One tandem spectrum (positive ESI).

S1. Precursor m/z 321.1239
{"masses": [122.0269, 158.0603, 263.1030, 276.1023, 286.0866, 287.0702, 304.0970, 305.1000, 321.1236], "heights": [1, 1, 1, 2, 1, 1, 12, 1, 100], "assignment": ["", "C10H8NO+", "", "C18H14NO2+ (CH3NO lost)", "C19H12NO2+ (H2O + NH3 lost)", "", "C19H14NO3+ (NH3 lost)", "", "C19H17N2O3+ (precursor)"]}
-> Likely formula C19H16N2O3 ([M+H]+, ion C19H17N2O3+). Confidence 0.73. It comes off at 85 s.

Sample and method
Source: Streptomyces sp.
Instrument: Q Exactive
Time: 14 days
Method: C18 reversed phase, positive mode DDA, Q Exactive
Extract: methanol
Medium: ISP-2 agar
Material: culture extract
Title: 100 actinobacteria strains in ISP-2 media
